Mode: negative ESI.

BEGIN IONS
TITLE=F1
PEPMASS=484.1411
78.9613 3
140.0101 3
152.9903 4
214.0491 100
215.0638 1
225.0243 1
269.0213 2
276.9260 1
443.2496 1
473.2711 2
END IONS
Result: Candidate ion formulas, none certain: C21H27NO10P- 0.11. Elutes at 384 s.

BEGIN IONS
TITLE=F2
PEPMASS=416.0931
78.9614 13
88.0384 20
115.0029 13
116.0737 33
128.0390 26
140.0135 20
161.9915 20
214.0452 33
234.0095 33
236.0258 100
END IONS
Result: Fragments with one fitting formula: 115.0029 C4H3O4-. Elutes at 384 s.

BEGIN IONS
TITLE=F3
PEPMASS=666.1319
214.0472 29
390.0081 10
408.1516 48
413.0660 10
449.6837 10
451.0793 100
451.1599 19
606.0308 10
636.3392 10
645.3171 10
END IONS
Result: Unassigned. The spectrum may be mixed. Elutes at 385 s.

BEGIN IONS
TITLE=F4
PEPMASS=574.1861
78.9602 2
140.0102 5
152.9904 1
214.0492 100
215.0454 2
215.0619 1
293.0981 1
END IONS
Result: Candidate ion formulas, none certain: C21H37NO15P- 0.22; C28H33NO10P- 0.09. Elutes at 386 s.

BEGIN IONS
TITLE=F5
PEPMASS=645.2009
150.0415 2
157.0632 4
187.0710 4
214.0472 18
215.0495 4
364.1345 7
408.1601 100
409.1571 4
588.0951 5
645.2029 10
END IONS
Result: Unknown. Elutes at 386 s.

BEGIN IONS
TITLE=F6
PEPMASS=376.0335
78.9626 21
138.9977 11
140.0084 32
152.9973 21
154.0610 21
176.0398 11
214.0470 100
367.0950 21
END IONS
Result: Candidate ion formulas, none certain: C16H11ClN3O6- 0.10. Elutes at 387 s.

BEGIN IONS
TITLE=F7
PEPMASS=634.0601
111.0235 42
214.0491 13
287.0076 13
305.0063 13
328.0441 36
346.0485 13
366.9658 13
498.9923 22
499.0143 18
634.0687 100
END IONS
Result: No confident match or formula. Elutes at 387 s.

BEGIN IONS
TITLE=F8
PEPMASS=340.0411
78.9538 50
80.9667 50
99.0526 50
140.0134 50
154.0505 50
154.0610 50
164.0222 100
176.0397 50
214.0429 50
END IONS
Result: Tentative composition C8H14F3NO8P-. This ion alone may not settle the call. Confidence 0.75. Elutes at 388 s.
Peak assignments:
140.0134 C6H3FNO2-
214.0429 C6H11F2NO3P- loss of C2H3FO5

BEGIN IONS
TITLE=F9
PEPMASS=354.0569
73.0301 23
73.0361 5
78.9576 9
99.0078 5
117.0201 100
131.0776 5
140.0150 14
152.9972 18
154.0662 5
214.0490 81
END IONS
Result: Fragments with one fitting formula: 73.0301 C3H5O2-. Candidate ion formulas, none certain: C16H17ClNO4S- 0.27. Elutes at 388 s.

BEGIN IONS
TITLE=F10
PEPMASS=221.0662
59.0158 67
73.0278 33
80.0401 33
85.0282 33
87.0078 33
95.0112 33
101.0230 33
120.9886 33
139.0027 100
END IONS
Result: Tentative composition C8H13O7-. Confidence 0.86. The spectrum may be mixed. Elutes at 389 s.
Peak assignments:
73.0278 C3H5O2- loss of C5H8O5
85.0282 C4H5O2- loss of C4H8O5
87.0078 C3H3O3- loss of C5H10O4
101.0230 C4H5O3- loss of C4H8O4
Candidates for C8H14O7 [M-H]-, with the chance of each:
6-O-Acetylglucose, CC(=O)OCC(O)C(O)C(O)C(O)C=O 0.14
CC(=O)OCC1OC(O)C(O)C(O)C1O 0.09
CC1(C(=O)O)OC(C(O)CO)C(O)C1O 0.04
CC(=O)C1(O)OC(C(O)CO)C(O)C1O 0.03
none of these 0.70

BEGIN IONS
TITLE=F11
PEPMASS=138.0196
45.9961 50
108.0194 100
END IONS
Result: Tentative composition C6H4NO3-. This ion alone may not settle the call. Much of the strong signal is not assigned to this ion. Elutes at 392 s.

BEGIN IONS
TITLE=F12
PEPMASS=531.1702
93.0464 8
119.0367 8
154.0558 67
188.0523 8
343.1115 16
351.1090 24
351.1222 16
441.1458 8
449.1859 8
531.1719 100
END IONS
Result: Precursor loses C6H12O6 to 351.1090. Elutes at 393 s.

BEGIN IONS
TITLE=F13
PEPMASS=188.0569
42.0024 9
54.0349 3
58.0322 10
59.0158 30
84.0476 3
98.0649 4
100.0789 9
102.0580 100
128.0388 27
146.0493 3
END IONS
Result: Ion formula C7H10NO5-; adduct and structure open. Much of the strong signal is not assigned to this ion. Elutes at 394 s.

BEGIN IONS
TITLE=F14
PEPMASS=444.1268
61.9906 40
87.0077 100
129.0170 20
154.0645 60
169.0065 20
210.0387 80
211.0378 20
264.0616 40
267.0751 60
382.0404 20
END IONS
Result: Precursor loses C6H12O6 to 264.0616. Fragments with one fitting formula: 87.0077 C3H3O3-. Elutes at 394 s.

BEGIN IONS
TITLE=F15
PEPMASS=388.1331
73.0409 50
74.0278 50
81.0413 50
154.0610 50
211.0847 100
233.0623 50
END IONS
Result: Tentative composition C13H21F3N3O7-. This ion alone may not settle the call. Confidence 0.73. The spectrum may be mixed. Elutes at 396 s.
Peak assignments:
73.0409 C2H5N2O-
154.0610 C6H8N3O2-

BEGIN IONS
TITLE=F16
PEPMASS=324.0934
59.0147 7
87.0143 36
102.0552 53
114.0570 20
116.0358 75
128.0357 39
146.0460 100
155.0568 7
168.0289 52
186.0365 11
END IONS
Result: [M-H]- of C11H19NO10; best candidate, uncertain: N-Glycolylneuraminic acid, O=C(CO)NC1C(O)CC(O)(C(=O)O)OC1C(O)C(O)CO. A better scan would help confirm this. Confidence 0.63. Elutes at 398 s.
Peak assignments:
59.0147 C2H3O2-
102.0552 C4H8NO2-
114.0570 C5H8NO2-
116.0358 C4H6NO3-
128.0357 C5H6NO3- loss of C6H12O7
146.0460 C5H8NO4- loss of C6H10O6
155.0568 C4H11O6- loss of C7H7NO4
168.0289 C7H6NO4- loss of C4H12O6
Candidates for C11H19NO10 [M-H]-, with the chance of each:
N-Glycolylneuraminic acid, O=C(CO)NC1C(O)CC(O)(C(=O)O)OC1C(O)C(O)CO 0.63
O=C(CO)NC(C(O)CC(=O)C(=O)O)C(O)C(O)C(O)CO 0.10
NC1(C(=O)CO)C(O)CC(O)(C(=O)O)OC1C(O)C(O)CO 0.04
O=C(CO)NC1C(O)CC(O)(C(=O)O)OC(C(O)CO)C1O 0.03
CC(=O)[NH+]([O-])C1C(O)CC(O)(C(=O)O)OC1C(O)C(O)CO 0.03
none of these 0.17

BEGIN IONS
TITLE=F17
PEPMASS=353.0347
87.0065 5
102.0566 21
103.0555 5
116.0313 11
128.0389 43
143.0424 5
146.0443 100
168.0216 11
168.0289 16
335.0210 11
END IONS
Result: Precursor loses H2O to 335.0210. Fragments with one fitting formula: 103.0555 C8H7-, 102.0566 C4H8NO2-. Elutes at 398 s.

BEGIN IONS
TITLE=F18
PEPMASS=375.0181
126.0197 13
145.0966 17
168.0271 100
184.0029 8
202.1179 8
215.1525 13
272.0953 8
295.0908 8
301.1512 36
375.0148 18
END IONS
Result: Fragments with one fitting formula: 145.0966 C6H13N2O2-, 126.0197 C5H4NO3-. Elutes at 399 s.

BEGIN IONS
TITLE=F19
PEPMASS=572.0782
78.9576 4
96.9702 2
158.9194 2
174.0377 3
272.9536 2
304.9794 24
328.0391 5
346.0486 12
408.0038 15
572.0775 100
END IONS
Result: Ion formula C16H24N5O14P2-; adduct and structure open. A better scan would help confirm this. Elutes at 399 s.

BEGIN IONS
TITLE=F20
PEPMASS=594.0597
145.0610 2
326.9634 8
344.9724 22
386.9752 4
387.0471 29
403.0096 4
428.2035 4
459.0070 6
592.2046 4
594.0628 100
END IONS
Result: Tentatively COC1OC(COP(=O)(O)OP(=O)(O)OCC2OC(n3cnc4c(N)ncnc43)C(O)C2O)C(O)C1O or a related isomer (C16H25N5O14P2, [M+Na-2H]-). Likely class: Purine nucleotides. This ion alone may not settle the call. Confidence 0.52. Elutes at 400 s.

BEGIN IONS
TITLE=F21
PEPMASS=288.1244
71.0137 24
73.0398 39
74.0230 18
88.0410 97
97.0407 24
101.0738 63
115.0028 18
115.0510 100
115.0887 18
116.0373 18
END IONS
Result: Fragments with one fitting formula: 115.0887 C5H11N2O-, 115.0028 C4H3O4-, 97.0407 C4H5N2O-, 88.0410 C3H6NO2-, 74.0230 C2H4NO2-, 73.0398 C2H5N2O-, 71.0137 C3H3O2-. Elutes at 401 s.

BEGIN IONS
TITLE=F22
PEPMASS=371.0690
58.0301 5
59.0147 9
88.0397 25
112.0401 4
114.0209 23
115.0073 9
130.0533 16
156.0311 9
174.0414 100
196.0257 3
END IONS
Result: Tentative composition C12H14F3N2O8-. This ion alone may not settle the call. Confidence 0.64. Elutes at 401 s.
Peak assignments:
58.0301 C2H4NO-
59.0147 C2H3O2-
88.0397 C3H6NO2-
114.0209 CH5FNO4-
156.0311 C3H7FNO5-

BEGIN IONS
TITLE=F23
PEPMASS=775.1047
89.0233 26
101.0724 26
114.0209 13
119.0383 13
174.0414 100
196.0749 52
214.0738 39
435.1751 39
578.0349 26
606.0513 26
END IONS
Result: Fragments with one fitting formula: 101.0724 C4H9N2O-, 89.0233 C3H5O3-. Elutes at 401 s.

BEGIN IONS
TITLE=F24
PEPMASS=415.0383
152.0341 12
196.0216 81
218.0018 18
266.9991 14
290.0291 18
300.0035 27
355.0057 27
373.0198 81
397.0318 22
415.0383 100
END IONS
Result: Unknown. Elutes at 402 s.

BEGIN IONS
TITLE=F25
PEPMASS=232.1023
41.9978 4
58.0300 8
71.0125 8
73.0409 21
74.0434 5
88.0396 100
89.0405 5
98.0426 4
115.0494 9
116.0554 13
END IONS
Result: Fragments with one fitting formula: 115.0494 C4H7N2O2-, 88.0396 C3H6NO2-, 73.0409 C2H5N2O-, 58.0300 C2H4NO-. Candidate ion formulas, none certain: C10H18NO3S- 0.08. Elutes at 402 s.

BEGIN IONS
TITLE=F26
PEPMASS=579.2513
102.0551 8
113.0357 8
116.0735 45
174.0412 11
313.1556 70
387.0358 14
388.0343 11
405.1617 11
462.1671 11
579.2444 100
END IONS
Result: Fragments with one fitting formula: 102.0551 C4H8NO2-. Elutes at 403 s.

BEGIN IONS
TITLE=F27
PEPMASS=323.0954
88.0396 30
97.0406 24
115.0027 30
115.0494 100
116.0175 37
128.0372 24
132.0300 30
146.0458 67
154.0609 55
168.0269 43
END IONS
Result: Fragments with one fitting formula: 115.0494 C4H7N2O2-, 115.0027 C4H3O4-, 97.0406 C4H5N2O-, 88.0396 C3H6NO2-. Elutes at 404 s.

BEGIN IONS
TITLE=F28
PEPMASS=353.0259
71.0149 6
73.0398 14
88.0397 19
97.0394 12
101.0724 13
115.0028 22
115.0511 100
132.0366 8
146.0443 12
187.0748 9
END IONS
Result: Candidate ion formulas, none certain: C14H13N2O5S2- 0.56. Top candidate: [M-H]- of C14H14N2O5S2. Under C14H13N2O5S2-: fragment formulas: 187.0748 C12H11O2-, 146.0443 C5H8NO4-, 115.0511 C4H7N2O2-, 115.0028 C4H3O4-, 97.0394 C4H5N2O-, 88.0397 C3H6NO2-, 73.0398 C2H5N2O-, 71.0149 C3H3O2-. Elutes at 404 s.

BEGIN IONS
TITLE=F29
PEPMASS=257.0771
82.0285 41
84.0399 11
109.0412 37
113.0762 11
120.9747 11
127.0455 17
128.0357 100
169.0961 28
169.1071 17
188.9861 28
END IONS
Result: Tentative composition C10H13N2O6-. Confidence 0.64. Elutes at 405 s.
Peak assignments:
82.0285 C4H4NO- loss of C6H9NO5
109.0412 C5H5N2O- loss of C5H8O5
128.0357 C5H6NO3- loss of C5H7NO3
169.0961 C8H13N2O2- loss of C2O4

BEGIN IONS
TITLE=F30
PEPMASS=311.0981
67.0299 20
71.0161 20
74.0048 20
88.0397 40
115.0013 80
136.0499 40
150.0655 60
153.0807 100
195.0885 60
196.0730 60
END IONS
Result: Fragments with one fitting formula: 88.0397 C3H6NO2-, 67.0299 C3H3N2-. Elutes at 405 s.

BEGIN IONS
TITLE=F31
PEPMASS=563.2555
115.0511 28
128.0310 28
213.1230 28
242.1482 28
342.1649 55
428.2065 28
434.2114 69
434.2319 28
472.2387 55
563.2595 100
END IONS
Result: Precursor loses C5H7NO3 to 434.2114. Elutes at 405 s.

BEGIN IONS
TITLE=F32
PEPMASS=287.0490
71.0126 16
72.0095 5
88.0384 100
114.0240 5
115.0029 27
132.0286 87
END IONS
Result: Fragments with one fitting formula: 115.0029 C4H3O4-, 72.0095 C2H2NO2-, 71.0126 C3H3O2-. Elutes at 406 s.

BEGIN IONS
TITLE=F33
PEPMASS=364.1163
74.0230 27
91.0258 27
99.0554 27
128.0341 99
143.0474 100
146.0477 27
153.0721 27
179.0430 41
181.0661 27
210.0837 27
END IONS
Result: Fragments with one fitting formula: 74.0230 C2H4NO2-. Elutes at 408 s.

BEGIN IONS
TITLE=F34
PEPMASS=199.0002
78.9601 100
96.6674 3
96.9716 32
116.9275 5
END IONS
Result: Ion formula C4H8O7P-; adduct and structure open. Confidence 0.99. The spectrum may be mixed. Elutes at 409 s.
Peak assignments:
78.9601 O3P- loss of C4H8O4

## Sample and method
Sample origin: Homo sapiens
MS platform: ABI Sciex 6600 TripleTOF
Preparation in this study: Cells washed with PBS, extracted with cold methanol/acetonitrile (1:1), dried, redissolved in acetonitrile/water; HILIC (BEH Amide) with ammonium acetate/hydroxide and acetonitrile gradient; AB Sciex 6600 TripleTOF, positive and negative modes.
Material: Cultured cells
Strain: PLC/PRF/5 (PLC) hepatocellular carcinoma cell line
Genotype: circLARP2 knockout
Sample: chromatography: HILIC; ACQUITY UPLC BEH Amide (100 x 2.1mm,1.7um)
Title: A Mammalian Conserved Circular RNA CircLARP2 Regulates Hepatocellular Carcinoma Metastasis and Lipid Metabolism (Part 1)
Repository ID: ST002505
